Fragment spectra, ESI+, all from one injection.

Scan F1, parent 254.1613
**>60%** 195.113 [C10H15N2O2+] / 254.161 [precursor]
**5-25%** 167.118 [C9H15N2O+] / 194.129 [C10H16N3O+] / 196.117 / 237.135 [C11H17N4O2+]
**<5%** 70.065 / 125.071
Call: [M+H]+ of C11H19N5O2; a weak lead is Verpacamide A, NC(N)=NCCCC1NC(=O)C2CCCN2C1=O or something close to it. Eluted at 23 s.
Chance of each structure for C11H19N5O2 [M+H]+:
  60% Verpacamide A, NC(N)=NCCCC1NC(=O)C2CCCN2C1=O
  40% something else

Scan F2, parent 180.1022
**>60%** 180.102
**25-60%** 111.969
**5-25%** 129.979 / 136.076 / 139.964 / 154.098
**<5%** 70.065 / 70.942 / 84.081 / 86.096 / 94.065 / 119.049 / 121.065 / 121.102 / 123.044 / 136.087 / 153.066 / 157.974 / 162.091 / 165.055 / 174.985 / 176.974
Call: Ion formula C10H14NO2+; adduct and structure open. May be an in-source fragment. Eluted at 26 s.

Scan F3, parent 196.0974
**>60%** 96.044 [C5H6NO+] / 196.097 [precursor]
**25-60%** 55.055 [C4H7+] / 87.044 [C4H7O2+] / 89.060 [C4H9O2+] / 101.060 [C5H9O2+] / 110.060 [C6H8NO+] / 172.952
**5-25%** 70.065 [C4H8N+] / 73.029 [C3H5O2+] / 83.049 [C5H7O+] / 84.081 [C5H10N+] / 125.071 / 126.022 / 127.087 / 131.951 / 137.046 / 149.962 / 152.070 [C8H10NO2+] / 152.082 / 153.066 / 178.050
Call: Best ion formula, uncertain: C10H14NO3+. This scan alone may not settle the call. Eluted at 23 s.

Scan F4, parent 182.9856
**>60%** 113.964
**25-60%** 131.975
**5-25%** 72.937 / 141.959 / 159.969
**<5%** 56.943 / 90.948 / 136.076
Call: Reads as inorganic or metal-containing ion. Eluted at 28 s.

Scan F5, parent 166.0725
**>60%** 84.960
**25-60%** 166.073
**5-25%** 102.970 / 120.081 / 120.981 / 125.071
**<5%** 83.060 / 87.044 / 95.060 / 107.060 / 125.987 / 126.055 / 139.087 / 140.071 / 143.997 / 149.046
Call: Best ion formula, uncertain: C6H8N5O+. The call may need more than this one scan. Much of the strong signal is not assigned to this ion. Eluted at 27 s.

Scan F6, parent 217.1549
**>60%** 72.081 [C4H10N+] / 114.066
**5-25%** 55.055 [C4H7+] / 100.076 [C5H10NO+] / 112.076 [C6H10NO+] / 120.081 [C8H10N+]
**<5%** 70.065 / 73.084 / 76.040 / 84.044 / 84.081 [C5H10N+] / 99.044 / 115.070 / 118.086 [C5H12NO2+] / 152.082 / 172.953 / 174.103 / 175.119 / 200.085 / 217.155 [precursor]
Call: [M+H]+ of C10H20N2O3; a weak lead is Valylvaline, CC(C)C(N)C(=O)NC(C(=O)O)C(C)C or something close to it. Eluted at 28 s.
Chance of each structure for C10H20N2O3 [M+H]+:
  50% Valylvaline, CC(C)C(N)C(=O)NC(C(=O)O)C(C)C
  50% something else

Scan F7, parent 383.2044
**>60%** 70.065 [C4H8N+] / 116.071 [C5H10NO2+] / 383.204 [precursor]
**25-60%** 110.071 [C5H8N3+] / 156.077 [C6H10N3O2+] / 164.082 [C8H10N3O+] / 225.098 [C9H13N4O3+] / 268.140 [C11H18N5O3+]
**5-25%** 84.044 [C4H6NO+] / 84.081 [C5H10N+] / 112.087 [C5H10N3+] / 115.087 [C5H11N2O+] / 130.087 [C6H12NO2+] / 208.072 [C9H10N3O3+] / 213.124 [C10H17N2O3+] / 235.083 [C10H11N4O3+] / 240.146 [C10H18N5O2+] / 253.093 [C10H13N4O4+] / 275.074 / 285.069 / 286.151 [C11H20N5O4+] / 366.176 [C16H24N5O5+]
Call: C16H27N6O5+; most likely C16H26N6O5 as [M+H]+. No structure assigned. Eluted at 29 s.
Chance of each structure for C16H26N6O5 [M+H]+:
  15% N=C(N)NCCCC(NC(=O)C1CCC(=O)N1)C(=O)N1CCCC1C(=O)O (in silico)
  85% something else

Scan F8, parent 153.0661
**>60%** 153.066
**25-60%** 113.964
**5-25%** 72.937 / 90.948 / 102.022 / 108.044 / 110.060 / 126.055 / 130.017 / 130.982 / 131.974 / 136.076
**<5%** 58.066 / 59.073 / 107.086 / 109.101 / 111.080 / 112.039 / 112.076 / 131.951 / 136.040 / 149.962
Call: C7H9N2O2+; most likely C7H8N2O2 as [M+H]+. No structure assigned. Eluted at 24 s.

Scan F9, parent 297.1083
**>60%** 136.076 [C8H10NO+]
**25-60%** 70.029 [C3H4NO+] / 165.055 [C9H9O3+] / 182.082 [C9H12NO3+] / 251.103 [C12H15N2O4+]
**5-25%** 74.024 [C2H4NO2+] / 119.049 [C8H7O+] / 123.044 [C7H7O2+] / 137.079 / 147.044 [C9H7O2+] / 166.072 / 205.097 [C11H13N2O2+] / 252.106 / 297.108 [precursor]
**<5%** 71.032 / 88.039 / 99.055 / 107.049 / 146.060 / 166.058 / 183.085 / 234.076
Call: Tentatively NC(CC(=O)NC(Cc1ccc(O)cc1)C(=O)O)C(=O)O (C13H16N2O6, [M+H]+). Eluted at 29 s.
Chance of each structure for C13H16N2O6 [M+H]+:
  62% NC(CC(=O)NC(Cc1ccc(O)cc1)C(=O)O)C(=O)O
  9% Aspartyltyrosine, NC(CC(=O)O)C(=O)NC(Cc1ccc(O)cc1)C(=O)O
  29% something else

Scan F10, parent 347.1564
**>60%** 72.081 [C4H10N+]
**25-60%** 70.029 [C3H4NO+] / 86.097 [C5H12N+] / 115.050 [C4H7N2O2+] / 157.061 [C6H9N2O3+] / 185.056 [C7H9N2O4+] / 230.077 [C8H12N3O5+]
**5-25%** 84.081 [C5H10N+] / 87.055 [C3H7N2O+] / 88.039 [C3H6NO2+] / 118.087 [C5H12NO2+] / 130.050 [C5H8NO3+] / 141.103 [C7H13N2O+] / 152.071 [C8H10NO2+] / 169.097 [C8H13N2O2+] / 184.072 [C7H10N3O3+] / 217.082 [C8H13N2O5+] / 231.061 [C8H11N2O6+] / 235.093 [C8H15N2O6+] / 266.114 [C12H16N3O4+] / 284.124 [C12H18N3O5+] / 312.119 [C13H18N3O6+]
Call: C13H23N4O7+; most likely C13H22N4O7 as [M+H]+. No structure assigned. Eluted at 22 s.
Chance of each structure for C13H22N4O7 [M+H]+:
  7% Asp-Asn-Val, CC(C)C(NC(=O)C(CC(N)=O)NC(=O)C(N)CC(=O)O)C(=O)O
  6% Asn-Asp-Val, CC(C)C(NC(=O)C(CC(=O)O)NC(=O)C(N)CC(N)=O)C(=O)O
  87% something else

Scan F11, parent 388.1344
**>60%** 84.045 [C4H6NO+] / 148.061 [C5H10NO4+]
**25-60%** 84.081 [C5H10N+] / 102.055 [C4H8NO2+] / 130.050 [C5H8NO3+] / 241.082 [C10H13N2O5+]
**5-25%** 70.065 [C4H8N+] / 72.081 [C4H10N+] / 74.060 [C3H8NO+] / 86.097 [C5H12N+] / 112.039 [C5H6NO2+] / 116.071 [C5H10NO2+] / 118.086 [C5H12NO2+] / 129.066 [C5H9N2O2+] / 129.102 [C6H13N2O+] / 130.087 [C6H12NO2+] / 149.064 / 167.082 [C8H11N2O2+] / 187.108 [C8H15N2O3+] / 195.077 [C9H11N2O3+] / 211.145 [C11H19N2O2+] / 213.087 [C9H13N2O4+]
Call: Best ion formula, uncertain: C15H22N3O9+. Eluted at 25 s.
Chance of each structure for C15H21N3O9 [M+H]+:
  11% O=C(O)CCC(NC(=O)C(CCC(=O)O)NC(=O)C1CCC(=O)N1)C(=O)O (in silico)
  89% something else

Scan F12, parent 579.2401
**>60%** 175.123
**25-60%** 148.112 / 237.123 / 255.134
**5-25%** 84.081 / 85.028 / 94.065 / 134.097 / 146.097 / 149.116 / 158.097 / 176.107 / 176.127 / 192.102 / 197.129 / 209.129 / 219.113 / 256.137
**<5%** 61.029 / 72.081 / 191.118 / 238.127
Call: Mass differences fit C12H20O10 to 255.134. By mass alone: 158.097 C11H12N+, 148.112 C10H14N+, 146.097 C10H12N+, 134.097 C9H12N+, 94.065 C6H8N+, 85.028 C4H5O2+, 84.081 C5H10N+. Eluted at 27 s.

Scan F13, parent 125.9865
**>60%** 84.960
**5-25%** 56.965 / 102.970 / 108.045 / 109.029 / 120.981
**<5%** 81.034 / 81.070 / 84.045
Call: Reads as calcium adduct ion (CaC3H4NO2+). Eluted at 27 s.

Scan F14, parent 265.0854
**>60%** 70.029 [C3H4NO+] / 104.053 [C4H10NS+] / 150.059 [C5H12NO2S+] / 171.077 [C7H11N2O3+]
**25-60%** 56.050 [C3H6N+] / 74.024 [C2H4NO2+] / 133.032 [C5H9O2S+] / 219.080 [C8H15N2O3S+] / 265.085 [precursor]
**5-25%** 61.011 [C2H5S+] / 84.081 [C5H10N+] / 88.039 [C3H6NO2+] / 102.055 [C4H8NO2+] / 110.060 [C6H8NO+] / 144.066 [C6H10NO3+] / 154.050 [C7H8NO3+] / 172.080 / 217.082 [C8H13N2O5+]
**<5%** 126.055 [C6H8NO2+] / 130.087 / 151.062 / 153.066 [C7H9N2O2+]
Call: [M+H]+ of C9H16N2O5S, probably CSCCC(NC(=O)CC(N)C(=O)O)C(=O)O. Eluted at 24 s.
Chance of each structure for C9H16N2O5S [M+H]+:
  79% CSCCC(NC(=O)CC(N)C(=O)O)C(=O)O
  21% something else

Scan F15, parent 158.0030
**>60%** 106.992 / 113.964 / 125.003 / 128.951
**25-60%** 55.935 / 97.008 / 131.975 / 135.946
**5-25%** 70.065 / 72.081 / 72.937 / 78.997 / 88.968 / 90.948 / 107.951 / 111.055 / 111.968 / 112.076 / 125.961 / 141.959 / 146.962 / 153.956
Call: Reads as iron adduct ion (FeC5H10O2+). This scan alone may not settle the call. Eluted at 28 s.

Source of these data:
Sample origin: Mus musculus
MS platform: Q Exactive
Run details: treatment: mono-colonized with Clostridium sporogenes; material: feces
Data set: Mono-Colonized GF Reporter Mice
Repository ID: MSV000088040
